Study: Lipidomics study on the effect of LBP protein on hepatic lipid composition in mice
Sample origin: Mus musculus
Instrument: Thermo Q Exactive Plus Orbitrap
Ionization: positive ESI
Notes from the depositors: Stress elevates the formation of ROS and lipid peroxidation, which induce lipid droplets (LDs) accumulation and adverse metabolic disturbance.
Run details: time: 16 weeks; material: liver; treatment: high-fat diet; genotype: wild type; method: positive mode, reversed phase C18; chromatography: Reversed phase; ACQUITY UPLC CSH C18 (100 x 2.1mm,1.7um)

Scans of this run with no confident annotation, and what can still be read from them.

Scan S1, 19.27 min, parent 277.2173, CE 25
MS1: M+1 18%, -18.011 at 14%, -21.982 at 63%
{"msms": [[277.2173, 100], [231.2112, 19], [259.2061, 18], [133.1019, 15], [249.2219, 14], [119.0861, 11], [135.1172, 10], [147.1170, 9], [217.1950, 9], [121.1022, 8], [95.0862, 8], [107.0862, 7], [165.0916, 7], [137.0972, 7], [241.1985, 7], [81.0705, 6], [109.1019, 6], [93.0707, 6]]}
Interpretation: Ion formula C18H29O2+; adduct and structure open. Estimated probability 1.00.
Annotated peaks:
- 81.0705: C6H9+ loss of C12H20O2
- 93.0707: C7H9+ loss of C11H20O2
- 95.0862: C7H11+ loss of C11H18O2
- 107.0862: C8H11+ loss of C10H18O2
- 109.1019: C8H13+ loss of C10H16O2
- 119.0861: C9H11+ loss of C9H18O2
- 121.1022: C9H13+ loss of C9H16O2
- 133.1019: C10H13+ loss of C8H16O2
- 135.1172: C10H15+ loss of C8H14O2
- 137.0972: C9H13O+ loss of C9H16O
- 147.1170: C11H15+ loss of C7H14O2
- 165.0916: C10H13O2+ loss of C8H16
- 277.2173: precursor

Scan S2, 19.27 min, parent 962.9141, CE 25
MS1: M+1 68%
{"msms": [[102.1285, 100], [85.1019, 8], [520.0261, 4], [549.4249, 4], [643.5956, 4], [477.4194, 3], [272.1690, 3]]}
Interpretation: Ion formula probably C61H120NO6+. Estimated probability 0.72.
Annotated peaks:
- 85.1019: C6H13+

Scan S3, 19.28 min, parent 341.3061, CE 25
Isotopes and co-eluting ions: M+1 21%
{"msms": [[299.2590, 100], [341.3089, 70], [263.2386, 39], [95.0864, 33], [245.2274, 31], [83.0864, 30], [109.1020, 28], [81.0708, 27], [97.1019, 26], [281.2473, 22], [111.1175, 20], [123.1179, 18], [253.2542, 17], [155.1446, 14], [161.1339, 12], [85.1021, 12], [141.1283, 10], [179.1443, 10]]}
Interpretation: Ion formula C21H41O3+; adduct and structure open. Possibly formed in the source. Estimated probability 0.99.
Annotated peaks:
- 81.0708: C6H9+
- 83.0864: C6H11+
- 85.1021: C6H13+
- 95.0864: C7H11+
- 97.1019: C7H13+
- 109.1020: C8H13+
- 111.1175: C8H15+
- 123.1179: C9H15+
- 141.1283: C9H17O+
- 155.1446: C10H19O+ loss of C11H22O2
- 161.1339: C12H17+ loss of C9H24O3
- 179.1443: C12H19O+ loss of C9H22O2
- 245.2274: C18H29+ loss of C3H12O3
- 253.2542: C17H33O+ loss of C4H8O2
- 263.2386: C18H31O+ loss of C3H10O2
- 341.3089: precursor

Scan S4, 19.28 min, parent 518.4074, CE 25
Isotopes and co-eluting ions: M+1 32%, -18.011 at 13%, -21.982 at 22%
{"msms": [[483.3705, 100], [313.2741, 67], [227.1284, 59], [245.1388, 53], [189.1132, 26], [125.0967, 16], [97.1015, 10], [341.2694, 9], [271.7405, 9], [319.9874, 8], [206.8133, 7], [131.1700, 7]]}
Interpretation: Ion formula probably C28H56NO7+. The call may need more than this one scan.

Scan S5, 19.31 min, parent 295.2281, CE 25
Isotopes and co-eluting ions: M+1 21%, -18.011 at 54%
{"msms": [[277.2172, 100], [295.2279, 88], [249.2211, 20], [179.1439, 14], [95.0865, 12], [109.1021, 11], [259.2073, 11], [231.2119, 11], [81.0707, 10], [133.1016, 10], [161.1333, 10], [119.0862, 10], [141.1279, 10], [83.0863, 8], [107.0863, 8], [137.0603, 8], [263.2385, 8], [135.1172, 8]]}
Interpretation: C18H31O3+; most likely C18H30O3 as [M+H]+. No structure assigned.

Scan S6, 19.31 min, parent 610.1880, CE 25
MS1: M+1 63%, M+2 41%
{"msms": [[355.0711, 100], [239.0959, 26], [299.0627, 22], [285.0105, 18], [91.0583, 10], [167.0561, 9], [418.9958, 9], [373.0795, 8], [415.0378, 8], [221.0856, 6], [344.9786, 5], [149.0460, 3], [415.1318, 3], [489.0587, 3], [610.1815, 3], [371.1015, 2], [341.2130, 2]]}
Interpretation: Reads as siloxane background ion. Estimated probability 0.95.

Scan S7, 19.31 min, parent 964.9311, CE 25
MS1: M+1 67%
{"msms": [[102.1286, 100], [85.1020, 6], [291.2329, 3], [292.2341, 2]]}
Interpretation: Small ions: 102.1286 C6H16N+, 85.1020 C6H13+.

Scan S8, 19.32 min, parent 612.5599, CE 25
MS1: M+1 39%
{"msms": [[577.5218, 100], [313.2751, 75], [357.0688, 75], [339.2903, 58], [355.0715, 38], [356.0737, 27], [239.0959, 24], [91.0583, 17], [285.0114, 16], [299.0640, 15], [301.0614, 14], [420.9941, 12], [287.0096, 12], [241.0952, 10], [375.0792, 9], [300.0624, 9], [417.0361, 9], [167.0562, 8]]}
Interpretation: Ion formula C37H74NO5+; adduct and structure open.
